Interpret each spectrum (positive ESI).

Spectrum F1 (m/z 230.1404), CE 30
230.1404 (100, C12H16N5+ (precursor)), 212.1659 (2), 192.0077 (1), 170.1177 (2), 149.0827 (2, C7H9N4+ (C5H7N lost)), 148.0866 (2, C8H10N3+ (C4H6N2 lost)), 124.0868 (5, C6H10N3+), 90.1050 (1), 82.0650 (2, C5H8N+)
Assignment: Tentative composition C12H16N5+. Retention time: 0.5 min.

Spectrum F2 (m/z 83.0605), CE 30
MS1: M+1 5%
83.0605 (100, C4H7N2+ (precursor)), 71.1646 (2), 56.0499 (6, C3H6N+ (HCN lost)), 55.0545 (2)
Assignment: Ion C4H7N2+, likely [M+H]+ of C4H6N2; structure open. Retention time: 0.5 min.
Candidates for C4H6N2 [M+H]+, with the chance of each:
- Fomepizole, Cc1cn[nH]c1, p=0.19
- 4-methylimidazole, Cc1cnc[nH]1, p=0.05
- N-methylpyrazole, Cn1cccn1, p=0.04
- 5-methyl-1H-pyrazole, Cc1ccn[nH]1, p=0.03
- 1-Methylimidazole, Cn1ccnc1, p=0.03
- other, p=0.66

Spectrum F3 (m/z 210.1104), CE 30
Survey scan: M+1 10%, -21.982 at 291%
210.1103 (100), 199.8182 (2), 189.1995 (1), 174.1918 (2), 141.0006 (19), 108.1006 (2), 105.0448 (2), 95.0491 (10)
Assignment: Ion formula C9H17NNaO3+; adduct and structure open. This ion alone may not settle the call. Retention time: 0.5 min.

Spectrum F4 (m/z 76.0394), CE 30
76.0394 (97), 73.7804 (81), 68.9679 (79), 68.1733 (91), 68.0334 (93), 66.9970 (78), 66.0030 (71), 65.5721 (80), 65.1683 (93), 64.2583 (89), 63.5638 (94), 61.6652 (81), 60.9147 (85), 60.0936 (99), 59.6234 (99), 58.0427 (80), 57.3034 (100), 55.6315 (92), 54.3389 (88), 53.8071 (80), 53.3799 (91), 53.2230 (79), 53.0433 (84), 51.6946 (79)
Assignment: Tentative composition C2H6NO2+. Some main peaks are unassigned, so the spectrum may be mixed. Retention time: 0.5 min.

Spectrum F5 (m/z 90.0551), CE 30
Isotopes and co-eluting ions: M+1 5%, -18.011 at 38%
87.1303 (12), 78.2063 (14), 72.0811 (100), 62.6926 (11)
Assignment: Tentative composition C3H8NO2+. A better scan would help confirm this. Some main peaks are unassigned, so the spectrum may be mixed. Retention time: 0.5 min.

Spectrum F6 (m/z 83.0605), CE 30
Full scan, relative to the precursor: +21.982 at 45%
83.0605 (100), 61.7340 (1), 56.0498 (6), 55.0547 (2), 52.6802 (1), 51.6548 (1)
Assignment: Ion formula C4H7N2+; adduct and structure open. A better scan would help confirm this. Retention time: 0.5 min.

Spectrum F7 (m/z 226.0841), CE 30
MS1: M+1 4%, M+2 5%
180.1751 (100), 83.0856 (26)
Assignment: Ion formula C9H17KNO3+; adduct and structure open. This ion alone may not settle the call. Retention time: 0.5 min.

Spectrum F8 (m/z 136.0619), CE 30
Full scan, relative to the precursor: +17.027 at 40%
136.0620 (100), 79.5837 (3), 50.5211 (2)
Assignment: Tentative composition C5H6N5+. A better scan would help confirm this. Retention time: 0.6 min.

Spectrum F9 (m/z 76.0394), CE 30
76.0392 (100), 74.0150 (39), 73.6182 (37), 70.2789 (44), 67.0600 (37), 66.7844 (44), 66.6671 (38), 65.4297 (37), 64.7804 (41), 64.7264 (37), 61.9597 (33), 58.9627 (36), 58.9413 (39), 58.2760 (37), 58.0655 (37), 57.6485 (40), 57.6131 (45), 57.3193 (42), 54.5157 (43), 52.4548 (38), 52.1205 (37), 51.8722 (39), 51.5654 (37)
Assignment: Tentative composition C2H6NO2+. Some main peaks are unassigned, so the spectrum may be mixed. Retention time: 0.6 min.

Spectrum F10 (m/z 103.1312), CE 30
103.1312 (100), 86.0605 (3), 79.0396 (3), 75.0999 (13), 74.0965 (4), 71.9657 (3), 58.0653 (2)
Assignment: Ion formula C6H16N+; adduct and structure open. The selected precursor is its M+1 isotope peak. Retention time: 0.6 min.

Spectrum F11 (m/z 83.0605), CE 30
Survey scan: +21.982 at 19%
83.0605 (100, C4H7N2+ (precursor)), 75.8200 (1), 56.0498 (7, C3H6N+ (HCN lost)), 55.0546 (5)
Assignment: Ion C4H7N2+, likely [M+H]+ of C4H6N2; structure open. Retention time: 0.6 min.
Candidates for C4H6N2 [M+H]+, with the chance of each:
- Fomepizole, Cc1cn[nH]c1, p=0.09
- 4-methylimidazole, Cc1cnc[nH]1, p=0.05
- N-methylpyrazole, Cn1cccn1, p=0.04
- 5-methyl-1H-pyrazole, Cc1ccn[nH]1, p=0.03
- 1-Methylimidazole, Cn1ccnc1, p=0.03
- other, p=0.76

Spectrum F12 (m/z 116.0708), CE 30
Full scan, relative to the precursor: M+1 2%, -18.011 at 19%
116.0708 (24, C5H10NO2+ (precursor)), 100.7470 (2), 70.0653 (100, C4H8N+ (CH2O2 lost)), 54.6274 (2)
Assignment: Ion C5H10NO2+, likely [M+H]+ of C5H9NO2; structure open. Class: Carboxylic acids and derivatives. A better scan would help confirm this. Retention time: 0.6 min.
Candidates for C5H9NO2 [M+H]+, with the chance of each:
- Proline, O=C(O)C1CCCN1, p=0.32
- other, p=0.68

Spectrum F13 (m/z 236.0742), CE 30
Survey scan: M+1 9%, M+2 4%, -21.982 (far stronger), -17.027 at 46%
224.9285 (13), 219.0472 (100, C12H11O2S+ (NH3 lost)), 161.0116 (10), 141.0007 (18, C6H5O2S+ (C6H9N lost)), 111.0880 (12), 108.0828 (12), 72.0167 (11), 64.0464 (10)
Assignment: Tentative composition C12H14NO2S+. Retention time: 0.6 min.

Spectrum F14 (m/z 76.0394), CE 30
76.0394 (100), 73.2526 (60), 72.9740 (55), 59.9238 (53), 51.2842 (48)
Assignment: Tentative composition C2H6NO2+. A better scan would help confirm this. Some main peaks are unassigned, so the spectrum may be mixed. Retention time: 0.7 min.

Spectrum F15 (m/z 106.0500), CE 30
100.6903 (3), 88.0393 (13, C3H6NO2+ (H2O lost)), 78.2129 (3), 67.8393 (3), 66.1327 (3), 64.9275 (56), 63.3541 (3), 60.0448 (100, C2H6NO+ (CH2O2 lost))
Assignment: Ion C3H8NO3+, likely [M+H]+ of C3H7NO3; structure open. Retention time: 0.7 min.
Candidates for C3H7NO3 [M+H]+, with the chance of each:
- SERINE, NC(CO)C(=O)O, p=0.41
- other, p=0.59

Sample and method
Sample origin: Arabidopsis thaliana
Acquired on: Thermo Q Exactive HF hybrid Orbitrap
This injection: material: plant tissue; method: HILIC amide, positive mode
Data set: Arabidopsis Nit1 knockout metabolomics
